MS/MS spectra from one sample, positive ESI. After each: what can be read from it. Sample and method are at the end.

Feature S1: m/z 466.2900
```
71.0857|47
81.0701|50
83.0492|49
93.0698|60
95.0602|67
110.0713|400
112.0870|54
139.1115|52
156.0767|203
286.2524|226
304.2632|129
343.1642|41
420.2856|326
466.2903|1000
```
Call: Best ion formula, uncertain: C24H40N3O6+. Confidence 0.64. Observed at 231 s.
Peak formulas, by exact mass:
466.2903 precursor
420.2856 C23H38N3O4+
304.2632 C20H34NO+
286.2524 C20H32N+
156.0767 C6H10N3O2+
139.1115 C9H15O+
112.0870 C5H10N3+
110.0713 C5H8N3+
95.0602 C5H7N2+
93.0698 C7H9+
83.0492 C5H7O+
81.0701 C6H9+
71.0857 C5H11+

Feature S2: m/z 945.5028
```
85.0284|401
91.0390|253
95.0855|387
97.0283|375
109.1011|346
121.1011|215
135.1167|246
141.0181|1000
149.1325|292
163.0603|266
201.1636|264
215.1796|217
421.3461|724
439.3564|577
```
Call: Likely formula C47H76O19 ([M+H]+, ion C47H77O19+). Confidence 0.99. Observed at 230 s.
Possible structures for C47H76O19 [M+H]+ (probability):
Kudzusaponin SA2, CC1(C)CC2C3=CCC4C5(C)CCC(OC6OC(C(=O)O)C(O)C(O)C6OC6OC(CO)C(O)C(O)C6O)C(C)(CO)C5CCC4(C)C3(C)CCC2(C)C(OC2OCC(O)C(O)C2O)C1O (0.15)
other (0.85)
Peak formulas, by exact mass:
439.3564 C30H47O2+
421.3461 C30H45O+
215.1796 C16H23+
201.1636 C15H21+
163.0603 C6H11O5+
149.1325 C11H17+
141.0181 C6H5O4+
135.1167 C10H15+
121.1011 C9H13+
109.1011 C8H13+
97.0283 C5H5O2+
95.0855 C7H11+
91.0390 C3H7O3+
85.0284 C4H5O2+

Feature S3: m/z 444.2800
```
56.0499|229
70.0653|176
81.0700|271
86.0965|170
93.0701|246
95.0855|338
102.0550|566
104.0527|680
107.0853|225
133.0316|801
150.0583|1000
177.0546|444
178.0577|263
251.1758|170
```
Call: By mass alone: 107.0853 C8H11+, 102.0550 C4H8NO2+, 95.0855 C7H11+, 93.0701 C7H9+, 86.0965 C5H12N+, 81.0700 C6H9+, 70.0653 C4H8N+, 56.0499 C3H6N+. Commonly read as 86.0965 (leucine or isoleucine immonium), 70.0653 (proline immonium), though other structures fit. Observed at 230 s.

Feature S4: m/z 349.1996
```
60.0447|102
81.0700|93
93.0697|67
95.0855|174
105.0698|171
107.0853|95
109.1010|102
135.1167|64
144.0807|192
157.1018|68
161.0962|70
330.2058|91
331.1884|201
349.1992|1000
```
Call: Candidate ion formulas, none certain: C15H30ClN4O3+ (91% of fragment height). Losses from the precursor: H2O to 331.1884. By mass alone: 157.1018 C12H13+, 144.0807 C10H10N+, 135.1167 C10H15+, 109.1010 C8H13+, 107.0853 C8H11+, 105.0698 C8H9+, 95.0855 C7H11+, 93.0697 C7H9+, 81.0700 C6H9+, 60.0447 C2H6NO+. Observed at 236 s.

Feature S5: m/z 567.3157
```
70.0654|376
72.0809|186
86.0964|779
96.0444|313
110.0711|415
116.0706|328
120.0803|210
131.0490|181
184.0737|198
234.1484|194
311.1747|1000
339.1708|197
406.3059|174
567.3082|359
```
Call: By mass alone: 120.0803 C8H10N+, 116.0706 C5H10NO2+, 110.0711 C5H8N3+, 96.0444 C5H6NO+, 86.0964 C5H12N+, 72.0809 C4H10N+, 70.0654 C4H8N+. Commonly read as 120.0803 (phenylalanine immonium), 110.0711 (histidine immonium), 70.0654 (proline immonium), though other structures fit. Observed at 237 s.

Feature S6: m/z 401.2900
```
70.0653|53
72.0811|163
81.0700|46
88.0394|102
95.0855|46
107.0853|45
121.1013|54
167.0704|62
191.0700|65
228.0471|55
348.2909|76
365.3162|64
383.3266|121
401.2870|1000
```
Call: By mass alone: 121.1013 C9H13+, 107.0853 C8H11+, 95.0855 C7H11+, 88.0394 C3H6NO2+, 81.0700 C6H9+, 72.0811 C4H10N+, 70.0653 C4H8N+. Commonly read as 70.0653 (proline immonium), though other structures fit. Observed at 235 s.

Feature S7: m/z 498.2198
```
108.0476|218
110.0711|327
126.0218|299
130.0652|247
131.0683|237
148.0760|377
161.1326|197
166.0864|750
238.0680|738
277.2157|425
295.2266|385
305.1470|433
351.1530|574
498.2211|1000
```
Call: Candidate ion formulas, none certain: C30H32N3O2S+ (94% of fragment height); C24H33N3NaO7+ (96% of fragment height). By mass alone: 161.1326 C12H17+, 130.0652 C9H8N+, 110.0711 C5H8N3+. Commonly read as 130.0652 (indole methylene), 110.0711 (histidine immonium), though other structures fit. Observed at 237 s.

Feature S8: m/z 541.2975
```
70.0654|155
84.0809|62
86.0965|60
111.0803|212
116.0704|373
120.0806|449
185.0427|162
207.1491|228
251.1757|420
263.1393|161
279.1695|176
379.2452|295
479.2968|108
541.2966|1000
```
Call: Losses from the precursor: C6H10O5 to 379.2452. By mass alone: 120.0806 C8H10N+, 116.0704 C5H10NO2+, 111.0803 C7H11O+, 86.0965 C5H12N+, 84.0809 C5H10N+, 70.0654 C4H8N+. Commonly read as 120.0806 (phenylalanine immonium), 70.0654 (proline immonium), though other structures fit. Observed at 235 s.

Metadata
Sample origin: Homo sapiens
Instrument: Q Exactive
Preparation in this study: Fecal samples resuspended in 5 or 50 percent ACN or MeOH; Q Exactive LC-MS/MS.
Extract: 50% acetonitrile
Material: feces
Study: Fecal characterization test dataset
